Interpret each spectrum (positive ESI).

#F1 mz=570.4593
pico m/z 54.0436, int. 50
pico m/z 59.0613, int. 613
pico m/z 88.1127, int. 91
pico m/z 89.0605, int. 999 <C4H9O2+>
pico m/z 91.9291, int. 67
pico m/z 133.0863, int. 460 <C6H13O3+>
pico m/z 175.1503, int. 60
pico m/z 177.1131, int. 110 <C8H17O4+>
pico m/z 227.2019, int. 64 <C14H27O2+>
pico m/z 238.9181, int. 67
pico m/z 354.8108, int. 72
pico m/z 363.2890, int. 83
pico m/z 371.2284, int. 318 <C16H35O9+>
pico m/z 397.3423, int. 65
pico m/z 570.4564, int. 138 <C29H64NO9+ (precursor)>
Interpretation: Tentative composition C29H64NO9+. Retention 67 s.
Chance of each structure for C29H60O9 [M+NH4]+: CCCCCCCCCCCC(C)OCCOCCOCCOCCOCCOCCOCCOCCO 17%; CCCCCCCCCCCCCOCCOCCOCCOCCOCCOCCOCCOCCO 15%; something else 68%

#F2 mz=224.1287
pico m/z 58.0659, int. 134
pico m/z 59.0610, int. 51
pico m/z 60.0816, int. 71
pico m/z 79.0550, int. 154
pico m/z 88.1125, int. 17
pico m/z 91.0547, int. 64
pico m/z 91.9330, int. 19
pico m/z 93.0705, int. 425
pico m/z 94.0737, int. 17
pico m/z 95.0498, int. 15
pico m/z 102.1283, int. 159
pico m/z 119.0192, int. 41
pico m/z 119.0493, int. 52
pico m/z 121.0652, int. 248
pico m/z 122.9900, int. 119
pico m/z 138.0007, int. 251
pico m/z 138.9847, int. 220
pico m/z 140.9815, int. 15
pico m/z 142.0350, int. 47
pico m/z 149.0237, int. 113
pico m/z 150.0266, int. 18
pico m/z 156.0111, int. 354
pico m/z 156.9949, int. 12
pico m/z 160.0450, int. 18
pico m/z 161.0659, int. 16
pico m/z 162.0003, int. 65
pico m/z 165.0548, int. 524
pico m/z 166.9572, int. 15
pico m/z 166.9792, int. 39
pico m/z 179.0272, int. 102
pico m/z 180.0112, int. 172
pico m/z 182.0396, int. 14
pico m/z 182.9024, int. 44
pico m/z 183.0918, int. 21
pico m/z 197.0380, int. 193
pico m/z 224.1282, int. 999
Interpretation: Tentative composition C12H18NO3+. Retention 57 s.

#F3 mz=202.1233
pico m/z 145.0887, int. 8
pico m/z 173.0839, int. 14
pico m/z 174.0916, int. 377 <C11H12NO+ loss of C2H4>
pico m/z 175.0951, int. 32
pico m/z 202.1229, int. 999 <C13H16NO+ (precursor)>
Interpretation: Tentatively 6-ethoxy-2,4-dimethylquinoline, CCOc1ccc2nc(C)cc(C)c2c1 (C13H15NO, [M+H]+). Retention 68 s.
Chance of each structure for C13H15NO [M+H]+: 6-ethoxy-2,4-dimethylquinoline, CCOc1ccc2nc(C)cc(C)c2c1 66%; something else 34%

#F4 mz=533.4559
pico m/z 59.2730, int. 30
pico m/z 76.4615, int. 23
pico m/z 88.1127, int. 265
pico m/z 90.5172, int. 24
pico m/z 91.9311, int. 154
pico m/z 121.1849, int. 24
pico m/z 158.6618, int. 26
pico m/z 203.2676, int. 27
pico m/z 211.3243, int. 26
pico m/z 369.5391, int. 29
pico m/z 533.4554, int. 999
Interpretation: Composition C32H62NaO4+; not identified further. Another ion of the same compound would help confirm this. Retention 72 s.

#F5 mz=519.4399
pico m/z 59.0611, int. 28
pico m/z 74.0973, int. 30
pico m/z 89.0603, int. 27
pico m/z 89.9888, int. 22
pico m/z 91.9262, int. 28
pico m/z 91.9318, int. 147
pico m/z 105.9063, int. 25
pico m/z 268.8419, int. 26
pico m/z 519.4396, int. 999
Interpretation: Tentative composition C31H60NaO4+. Another ion of the same compound would help confirm this. Retention 81 s.

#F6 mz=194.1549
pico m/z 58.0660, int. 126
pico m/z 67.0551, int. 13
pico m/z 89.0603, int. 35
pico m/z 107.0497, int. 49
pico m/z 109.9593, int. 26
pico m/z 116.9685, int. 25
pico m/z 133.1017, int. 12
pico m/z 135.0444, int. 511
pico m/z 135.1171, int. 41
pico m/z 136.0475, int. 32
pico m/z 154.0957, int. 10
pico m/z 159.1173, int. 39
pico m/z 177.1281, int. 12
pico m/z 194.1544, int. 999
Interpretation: Likely formula C12H19NO ([M+H]+, ion C12H20NO+). Retention 76 s.

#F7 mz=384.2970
pico m/z 57.0706, int. 138 <C4H9+>
pico m/z 59.0498, int. 232 <C3H7O+>
pico m/z 59.0611, int. 176
pico m/z 66.9573, int. 31
pico m/z 71.0864, int. 77 <C5H11+>
pico m/z 81.0708, int. 48 <C6H9+>
pico m/z 85.1017, int. 34
pico m/z 87.0447, int. 141 <C4H7O2+>
pico m/z 90.9775, int. 51
pico m/z 91.9302, int. 158
pico m/z 101.0602, int. 155 <C5H9O2+>
pico m/z 103.0761, int. 999 <C5H11O2+>
pico m/z 111.0446, int. 183 <C6H7O2+>
pico m/z 129.0551, int. 189 <C6H9O3+>
pico m/z 147.0654, int. 69 <C6H11O4+>
pico m/z 163.1334, int. 40 <C8H19O3+>
pico m/z 175.1329, int. 130 <C9H19O3+>
pico m/z 185.1177, int. 173 <C10H17O3+>
pico m/z 264.1134, int. 41
pico m/z 288.3320, int. 38
pico m/z 316.9543, int. 46
pico m/z 339.6873, int. 37
Interpretation: Tentative composition C18H42NO7+. Retention 78 s.
Chance of each structure for C18H38O7 [M+NH4]+: COCCOCC(COCCOC)(COCCOC)COC(C)(C)C 4%; CCCCOCCOCCOCOCOCCOCCOCCCC (in silico) 4%; CCCCCOCCOCCOCCOCCOCCOCCOC 4%; something else 88%

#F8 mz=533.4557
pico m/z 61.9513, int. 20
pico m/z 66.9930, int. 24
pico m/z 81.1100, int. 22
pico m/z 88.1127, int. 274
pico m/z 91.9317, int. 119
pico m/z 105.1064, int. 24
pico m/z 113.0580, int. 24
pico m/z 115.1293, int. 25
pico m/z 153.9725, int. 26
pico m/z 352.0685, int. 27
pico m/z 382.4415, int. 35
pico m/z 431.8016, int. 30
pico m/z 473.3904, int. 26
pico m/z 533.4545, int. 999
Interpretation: Composition C32H62NaO4+; not identified further. Another ion of the same compound would help confirm this. Retention 64 s.

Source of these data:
Organism or sample type: Homo sapiens
MS platform: Q-Exactive
Preparation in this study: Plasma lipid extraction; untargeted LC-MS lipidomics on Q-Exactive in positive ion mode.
This injection: method: positive mode LC-MS, Q-Exactive; clinical group: early-stage lung cancer; material: plasma
Data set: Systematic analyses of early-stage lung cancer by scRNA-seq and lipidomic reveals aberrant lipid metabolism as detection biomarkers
